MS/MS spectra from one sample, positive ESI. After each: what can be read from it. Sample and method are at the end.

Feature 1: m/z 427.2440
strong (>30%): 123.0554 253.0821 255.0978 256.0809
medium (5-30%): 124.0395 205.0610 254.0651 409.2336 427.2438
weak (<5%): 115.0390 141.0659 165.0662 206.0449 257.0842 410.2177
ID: Ion formula probably C24H36NaO5+. This ion alone may not settle the call. RT 245 s.

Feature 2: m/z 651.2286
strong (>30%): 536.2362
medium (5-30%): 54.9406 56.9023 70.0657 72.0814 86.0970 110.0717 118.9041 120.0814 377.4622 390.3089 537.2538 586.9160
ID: Low-mass fragments fit 120.0814 C8H10N+, 86.0970 C5H12N+, 72.0814 C4H10N+, 70.0657 C4H8N+. Commonly read as 86.0970 (leucine or isoleucine immonium), though other structures fit. RT 246 s.

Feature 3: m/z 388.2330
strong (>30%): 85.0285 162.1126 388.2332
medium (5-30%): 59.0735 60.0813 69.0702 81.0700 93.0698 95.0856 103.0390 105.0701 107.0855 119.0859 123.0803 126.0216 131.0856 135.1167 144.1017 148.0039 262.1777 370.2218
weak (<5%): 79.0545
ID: Tentatively the lipid CAR 12:2;O3 (C19H33NO7, [M+H]+). RT 247 s.
Peaks: m/z 388.2332 C19H34NO7+ (precursor) | m/z 370.2218 C19H32NO6+ loss of H2O | m/z 162.1126 C7H16NO3+ | m/z 144.1017 C7H14NO2+ | m/z 135.1167 C10H15+ | m/z 131.0856 C10H11+ | m/z 123.0803 C8H11O+ | m/z 119.0859 C9H11+ | m/z 107.0855 C8H11+ | m/z 105.0701 C8H9+ | m/z 103.0390 C4H7O3+ | m/z 95.0856 C7H11+ | m/z 93.0698 C7H9+ | m/z 85.0285 C4H5O2+ | m/z 81.0700 C6H9+ | m/z 79.0545 C6H7+ | m/z 69.0702 C5H9+ | m/z 60.0813 C3H10N+

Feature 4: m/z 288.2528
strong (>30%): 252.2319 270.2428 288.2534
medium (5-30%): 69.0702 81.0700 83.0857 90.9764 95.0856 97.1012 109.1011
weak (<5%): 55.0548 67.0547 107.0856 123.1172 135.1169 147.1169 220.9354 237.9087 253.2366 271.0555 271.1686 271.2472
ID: Tentatively the lipid SPB 16:1;O3 (C16H33NO3, [M+H]+). RT 247 s.
Peaks: m/z 288.2534 C16H34NO3+ (precursor) | m/z 270.2428 C16H32NO2+ loss of H2O | m/z 252.2319 C16H30NO+ loss of 2 H2O | m/z 147.1169 C11H15+ loss of C5H19NO3 | m/z 135.1169 C10H15+ loss of C6H19NO3 | m/z 109.1011 C8H13+ loss of C8H21NO3 | m/z 107.0856 C8H11+ loss of C8H23NO3 | m/z 97.1012 C7H13+ loss of C9H21NO3 | m/z 95.0856 C7H11+ loss of C9H23NO3 | m/z 83.0857 C6H11+ | m/z 81.0700 C6H9+ | m/z 69.0702 C5H9+ | m/z 67.0547 C5H7+ | m/z 55.0548 C4H7+

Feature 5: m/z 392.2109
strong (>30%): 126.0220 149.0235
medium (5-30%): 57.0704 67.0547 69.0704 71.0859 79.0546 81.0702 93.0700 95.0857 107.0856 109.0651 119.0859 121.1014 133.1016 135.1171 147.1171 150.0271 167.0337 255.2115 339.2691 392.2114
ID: Tentatively the lipid FA 16:2;O2 amide of taurine (C18H33NO6S, [M+H]+). RT 248 s.
Peaks: m/z 392.2114 C18H34NO6S+ (precursor) | m/z 167.0337 C8H7O4+ | m/z 149.0235 C8H5O3+ | m/z 147.1171 C11H15+ | m/z 135.1171 C10H15+ | m/z 133.1016 C10H13+ | m/z 126.0220 C2H8NO3S+ | m/z 121.1014 C9H13+ | m/z 119.0859 C9H11+ | m/z 109.0651 C7H9O+ | m/z 107.0856 C8H11+ | m/z 95.0857 C7H11+ | m/z 93.0700 C7H9+ | m/z 81.0702 C6H9+ | m/z 79.0546 C6H7+ | m/z 71.0859 C5H11+ | m/z 69.0704 C5H9+ | m/z 67.0547 C5H7+ | m/z 57.0704 C4H9+

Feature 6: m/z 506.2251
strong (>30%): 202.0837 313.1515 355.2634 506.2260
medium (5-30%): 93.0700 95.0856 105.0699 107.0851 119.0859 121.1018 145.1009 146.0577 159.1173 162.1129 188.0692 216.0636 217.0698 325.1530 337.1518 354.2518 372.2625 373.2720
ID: Likely formula C26H33N3O6 ([M+Na]+, ion C26H33N3NaO6+). RT 248 s.
Peaks: m/z 506.2260 C26H33N3NaO6+ (precursor) | m/z 337.1518 C18H22N2NaO3+ loss of C8H11NO3 | m/z 325.1530 C17H22N2NaO3+ loss of C9H11NO3 | m/z 313.1515 C16H22N2NaO3+ loss of C10H11NO3 | m/z 216.0636 C10H11NNaO3+ | m/z 202.0837 C10H13NNaO2+ | m/z 188.0692 C9H11NNaO2+ | m/z 162.1129 C7H16NO3+ | m/z 159.1173 C12H15+ | m/z 146.0577 C7H9NNaO+ | m/z 145.1009 C11H13+ | m/z 121.1018 C9H13+ | m/z 119.0859 C9H11+ | m/z 107.0851 C8H11+ | m/z 105.0699 C8H9+ | m/z 95.0856 C7H11+ | m/z 93.0700 C7H9+

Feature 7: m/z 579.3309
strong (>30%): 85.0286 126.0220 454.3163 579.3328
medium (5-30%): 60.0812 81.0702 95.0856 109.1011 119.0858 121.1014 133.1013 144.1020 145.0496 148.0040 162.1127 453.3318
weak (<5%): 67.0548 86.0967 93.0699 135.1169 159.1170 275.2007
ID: Low-mass fragments fit 162.1127 C7H16NO3+, 144.1020 C7H14NO2+, 133.1013 C10H13+, 121.1014 C9H13+, 119.0858 C9H11+, 109.1011 C8H13+, 95.0856 C7H11+, 85.0286 C4H5O2+, 81.0702 C6H9+, 60.0812 C3H10N+. Commonly read as 85.0286 (the acylcarnitine marker), though other structures fit. RT 248 s.

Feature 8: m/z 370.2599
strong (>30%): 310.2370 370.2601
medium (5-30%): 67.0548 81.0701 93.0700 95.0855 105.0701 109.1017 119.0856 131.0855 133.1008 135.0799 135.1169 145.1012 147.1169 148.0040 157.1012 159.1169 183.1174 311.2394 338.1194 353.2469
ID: Ion formula probably C20H36NO5+. This scan alone may not settle the call. RT 249 s.
Peaks: m/z 370.2601 C20H36NO5+ (precursor) | m/z 310.2370 C18H32NO3+ loss of C2H4O2 | m/z 183.1174 C14H15+ loss of C6H21NO5 | m/z 159.1169 C12H15+ | m/z 157.1012 C12H13+ | m/z 147.1169 C11H15+ | m/z 145.1012 C11H13+ | m/z 135.1169 C10H15+ | m/z 135.0799 C9H11O+ | m/z 133.1008 C10H13+ | m/z 131.0855 C10H11+ | m/z 119.0856 C9H11+ | m/z 109.1017 C8H13+ | m/z 105.0701 C8H9+ | m/z 95.0855 C7H11+ | m/z 93.0700 C7H9+ | m/z 81.0701 C6H9+ | m/z 67.0548 C5H7+

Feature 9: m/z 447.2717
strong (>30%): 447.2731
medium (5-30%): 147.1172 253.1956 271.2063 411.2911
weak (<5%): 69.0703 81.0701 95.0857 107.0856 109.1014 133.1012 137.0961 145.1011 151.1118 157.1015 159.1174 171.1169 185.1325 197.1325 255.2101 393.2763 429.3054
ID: Likely formula C24H40O6 ([M+Na]+, ion C24H40NaO6+). RT 249 s.
Peaks: m/z 447.2731 C24H40NaO6+ (precursor) | m/z 271.2063 C19H27O+ loss of C5H13NaO5 | m/z 255.2101 C19H27+ loss of C5H13NaO6 | m/z 197.1325 C15H17+ | m/z 185.1325 C14H17+ | m/z 171.1169 C13H15+ | m/z 159.1174 C12H15+ | m/z 157.1015 C12H13+ | m/z 151.1118 C10H15O+ | m/z 147.1172 C11H15+ | m/z 145.1011 C11H13+ | m/z 137.0961 C9H13O+ | m/z 133.1012 C10H13+ | m/z 109.1014 C8H13+ | m/z 107.0856 C8H11+ | m/z 95.0857 C7H11+ | m/z 81.0701 C6H9+ | m/z 69.0703 C5H9+

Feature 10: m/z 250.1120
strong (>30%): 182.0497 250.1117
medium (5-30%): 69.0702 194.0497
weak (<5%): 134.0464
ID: Tentatively N-(3-methylbut-2-enyl)-2-methylsulfanyl-7H-purin-6-amine, CSc1nc(NCC=C(C)C)c2[nH]cnc2n1 (C11H15N5S, [M+H]+). RT 250 s.
Peaks: m/z 250.1117 C11H16N5S+ (precursor) | m/z 194.0497 C7H8N5S+ loss of C4H8 | m/z 182.0497 C6H8N5S+ loss of C5H8 | m/z 69.0702 C5H9+ loss of C6H7N5S
Possible structures for C11H15N5S [M+H]+ (probability): N-(3-methylbut-2-enyl)-2-methylsulfanyl-7H-purin-6-amine, CSc1nc(NCC=C(C)C)c2[nH]cnc2n1 (62%) | other (38%)

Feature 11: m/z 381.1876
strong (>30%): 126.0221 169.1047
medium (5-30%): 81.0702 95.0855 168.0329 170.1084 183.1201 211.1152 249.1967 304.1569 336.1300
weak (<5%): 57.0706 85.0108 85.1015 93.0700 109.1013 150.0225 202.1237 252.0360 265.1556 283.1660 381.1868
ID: Tentative formulas, best first: C16H33N2O4S2+, score 0.22. Mass differences fit C2H7N to 336.1300. Low-mass fragments fit 95.0855 C7H11+, 81.0702 C6H9+. RT 250 s.

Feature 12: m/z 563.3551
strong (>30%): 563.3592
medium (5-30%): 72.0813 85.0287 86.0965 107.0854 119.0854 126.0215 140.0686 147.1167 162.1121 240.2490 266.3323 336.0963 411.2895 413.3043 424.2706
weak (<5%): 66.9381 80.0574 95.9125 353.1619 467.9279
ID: Low-mass fragments fit 147.1167 C11H15+, 119.0854 C9H11+, 107.0854 C8H11+, 86.0965 C5H12N+, 85.0287 C4H5O2+, 72.0813 C4H10N+. Commonly read as 86.0965 (leucine or isoleucine immonium), though other structures fit. RT 251 s.

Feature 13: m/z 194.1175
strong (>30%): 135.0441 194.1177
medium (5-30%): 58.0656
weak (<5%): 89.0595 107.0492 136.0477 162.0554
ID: Tentatively (4-carboxyphenyl)methyl-trimethylazanium, C[N+](C)(C)Cc1ccc(C(=O)O)cc1 (C11H16NO2, [M]+). RT 251 s.
Peaks: m/z 194.1177 C11H16NO2+ (precursor) | m/z 135.0441 C8H7O2+ loss of C3H9N | m/z 107.0492 C7H7O+ loss of C4H9NO | m/z 58.0656 C3H8N+ loss of C8H8O2
Possible structures for C11H16NO2 [M]+ (probability): (4-carboxyphenyl)methyl-trimethylazanium, C[N+](C)(C)Cc1ccc(C(=O)O)cc1 (58%) | (3-carboxyphenyl)methyl-trimethylazanium, C[N+](C)(C)Cc1cccc(C(=O)O)c1 (6%) | other (36%)

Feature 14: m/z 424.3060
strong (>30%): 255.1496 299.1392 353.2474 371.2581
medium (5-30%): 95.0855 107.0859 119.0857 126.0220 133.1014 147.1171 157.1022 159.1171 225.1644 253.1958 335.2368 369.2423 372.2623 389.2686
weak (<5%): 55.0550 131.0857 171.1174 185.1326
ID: Likely formula C24H38O5 ([M+NH4]+, ion C24H42NO5+). RT 252 s.
Peaks: m/z 389.2686 C24H37O4+ loss of H2O + NH3 | m/z 371.2581 C24H35O3+ loss of 2 H2O + NH3 | m/z 353.2474 C24H33O2+ loss of H9NO3 | m/z 335.2368 C24H31O+ loss of H11NO4 | m/z 225.1644 C17H21+ loss of C7H21NO5 | m/z 185.1326 C14H17+ | m/z 171.1174 C13H15+ | m/z 159.1171 C12H15+ | m/z 157.1022 C12H13+ | m/z 147.1171 C11H15+ | m/z 133.1014 C10H13+ | m/z 131.0857 C10H11+ | m/z 119.0857 C9H11+ | m/z 107.0859 C8H11+ | m/z 95.0855 C7H11+ | m/z 55.0550 C4H7+
Possible structures for C24H38O5 [M+NH4]+ (probability): 3-alpha-7-beta-12-keto, CC(CCC(=O)O)C1CCC2C3C(O)CC4CC(O)CCC4(C)C3CC(=O)C12C (26%) | 7-Ketodeoxycholic acid, CC(CCC(=O)O)C1CCC2C3C(=O)CC4CC(O)CCC4(C)C3CC(O)C12C (11%) | 3-Dehydrocholic acid, CC(CCC(=O)O)C1CCC2C3C(O)CC4CC(=O)CCC4(C)C3CC(O)C12C (6%) | CC(CCC(=O)O)C1CCC2C3C(=O)CC4CCCC(O)C4(C)C3CC(O)C12C (5%) | CC(CCC(=O)O)C1CCC2C3C(O)CC4CC(O)CCC4(C)C3C(=O)CC12C (3%) | other (49%)

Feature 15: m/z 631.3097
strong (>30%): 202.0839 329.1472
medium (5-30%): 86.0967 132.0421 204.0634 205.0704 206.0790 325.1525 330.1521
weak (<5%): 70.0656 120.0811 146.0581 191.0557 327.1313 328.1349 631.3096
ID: Ion formula probably C33H44N4NaO7+. RT 253 s.
Peaks: m/z 631.3096 C33H44N4NaO7+ (precursor) | m/z 325.1525 C17H22N2NaO3+ | m/z 206.0790 C9H13NNaO3+ | m/z 204.0634 C9H11NNaO3+ | m/z 202.0839 C10H13NNaO2+ | m/z 146.0581 C7H9NNaO+ | m/z 132.0421 C6H7NNaO+ | m/z 86.0967 C5H12N+ | m/z 70.0656 C4H8N+
Possible structures for C33H44N4O7 [M+Na]+ (probability): CCC1=C(C)C(Cc2[nH]c(Cc3[nH]c(CC4NC(=O)C(C)=C4CCO)c(C)c3CCC(=O)O)c(CCC(=O)O)c2C)NC1=O (25%) | other (75%)

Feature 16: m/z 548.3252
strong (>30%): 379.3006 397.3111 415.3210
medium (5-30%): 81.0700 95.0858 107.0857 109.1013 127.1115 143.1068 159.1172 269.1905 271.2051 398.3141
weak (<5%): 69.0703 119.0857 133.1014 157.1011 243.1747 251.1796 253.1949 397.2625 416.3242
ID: Ion formula probably C27H50NO8S+. RT 254 s.

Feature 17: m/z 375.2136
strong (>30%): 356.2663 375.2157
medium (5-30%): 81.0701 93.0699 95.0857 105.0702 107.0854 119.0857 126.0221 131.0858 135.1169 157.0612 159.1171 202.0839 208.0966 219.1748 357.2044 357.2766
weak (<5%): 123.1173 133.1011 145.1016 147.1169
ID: Ion formula probably C20H32NaO5+. RT 255 s.
Peaks: m/z 375.2157 C20H32NaO5+ (precursor) | m/z 357.2044 C20H30NaO4+ loss of H2O | m/z 219.1748 C15H23O+ loss of C5H9NaO4 | m/z 159.1171 C12H15+ | m/z 147.1169 C11H15+ | m/z 145.1016 C11H13+ | m/z 135.1169 C10H15+ | m/z 133.1011 C10H13+ | m/z 131.0858 C10H11+ | m/z 123.1173 C9H15+ | m/z 119.0857 C9H11+ | m/z 107.0854 C8H11+ | m/z 105.0702 C8H9+ | m/z 95.0857 C7H11+ | m/z 93.0699 C7H9+ | m/z 81.0701 C6H9+
Possible structures for C20H32O5 [M+Na]+ (probability): PGI2, CCCCCC(O)C=CC1C(O)CC2OC(=CCCCC(=O)O)CC21 (26%) | Thromboxane A2, CCCCCC(O)C=CC1OC2CC(O2)C1CC=CCCCC(=O)O (6%) | levuglandin E2, CCCCCC(O)C=CC(C=O)C(CC=CCCCC(=O)O)C(C)=O (4%) | other (64%)

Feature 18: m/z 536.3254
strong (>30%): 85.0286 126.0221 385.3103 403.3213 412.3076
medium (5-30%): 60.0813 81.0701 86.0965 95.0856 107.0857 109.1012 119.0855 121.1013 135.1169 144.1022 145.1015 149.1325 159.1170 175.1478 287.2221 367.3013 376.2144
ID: Ion formula probably C26H50NO8S+. Class: Steroids and steroid derivatives. This scan alone may not settle the call. RT 257 s.
Peaks: m/z 412.3076 C23H42NO5+ loss of C3H8O3S | m/z 376.2144 C18H34NO5S+ loss of C8H16O3 | m/z 287.2221 C16H31O4+ | m/z 175.1478 C13H19+ | m/z 159.1170 C12H15+ | m/z 149.1325 C11H17+ | m/z 145.1015 C11H13+ | m/z 135.1169 C10H15+ | m/z 121.1013 C9H13+ | m/z 119.0855 C9H11+ | m/z 109.1012 C8H13+ | m/z 107.0857 C8H11+ | m/z 95.0856 C7H11+ | m/z 85.0286 C4H5O2+ | m/z 81.0701 C6H9+

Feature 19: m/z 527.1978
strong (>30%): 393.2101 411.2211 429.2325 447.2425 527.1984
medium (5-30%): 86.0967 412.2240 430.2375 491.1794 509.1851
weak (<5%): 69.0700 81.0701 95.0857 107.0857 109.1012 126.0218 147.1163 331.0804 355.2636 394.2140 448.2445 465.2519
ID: Tentative formulas, best first: C26H36KN2O5S+, score 0.16. Mass differences fit SO3 to 447.2425. Low-mass fragments fit 86.0967 C5H12N+. RT 258 s.

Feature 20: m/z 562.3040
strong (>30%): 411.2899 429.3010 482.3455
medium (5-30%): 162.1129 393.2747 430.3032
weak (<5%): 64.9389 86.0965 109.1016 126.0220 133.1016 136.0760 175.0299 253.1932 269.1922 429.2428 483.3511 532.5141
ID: The ion is C27H48NO9S+. This scan alone may not settle the call. RT 260 s.

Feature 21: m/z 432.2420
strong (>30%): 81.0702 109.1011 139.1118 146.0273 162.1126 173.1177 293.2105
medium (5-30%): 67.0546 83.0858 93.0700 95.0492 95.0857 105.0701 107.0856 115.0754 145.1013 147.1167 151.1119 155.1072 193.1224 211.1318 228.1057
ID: Tentative formulas, best first: C21H38NO6S+, score 0.84. Top candidate: [M+H]+ of C21H37NO6S. If C21H38NO6S+: peaks explained: 293.2105 C18H29O3+, 228.1057 C11H18NO2S+, 193.1224 C12H17O2+, 173.1177 C9H17O3+, 162.1126 C7H16NO3+, 155.1072 C9H15O2+, 151.1119 C10H15O+, 147.1167 C11H15+, 146.0273 C5H8NO2S+, 145.1013 C11H13+, 139.1118 C9H15O+, 115.0754 C6H11O2+, 109.1011 C8H13+, 107.0856 C8H11+, 105.0701 C8H9+, 95.0857 C7H11+, 95.0492 C6H7O+, 93.0700 C7H9+, 83.0858 C6H11+, 81.0702 C6H9+, 67.0546 C5H7+. RT 260 s.

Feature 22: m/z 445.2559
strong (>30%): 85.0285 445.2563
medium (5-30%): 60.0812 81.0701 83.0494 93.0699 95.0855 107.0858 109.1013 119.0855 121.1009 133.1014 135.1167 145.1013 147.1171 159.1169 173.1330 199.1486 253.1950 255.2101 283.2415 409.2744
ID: Ion formula probably C24H38NaO6+. RT 260 s.
Peaks: m/z 445.2563 C24H38NaO6+ (precursor) | m/z 283.2415 C21H31+ loss of C3H7NaO6 | m/z 255.2101 C19H27+ loss of C5H11NaO6 | m/z 253.1950 C19H25+ loss of C5H13NaO6 | m/z 199.1486 C15H19+ | m/z 173.1330 C13H17+ | m/z 159.1169 C12H15+ | m/z 147.1171 C11H15+ | m/z 145.1013 C11H13+ | m/z 135.1167 C10H15+ | m/z 133.1014 C10H13+ | m/z 121.1009 C9H13+ | m/z 119.0855 C9H11+ | m/z 109.1013 C8H13+ | m/z 107.0858 C8H11+ | m/z 95.0855 C7H11+ | m/z 93.0699 C7H9+ | m/z 85.0285 C4H5O2+ | m/z 83.0494 C5H7O+ | m/z 81.0701 C6H9+
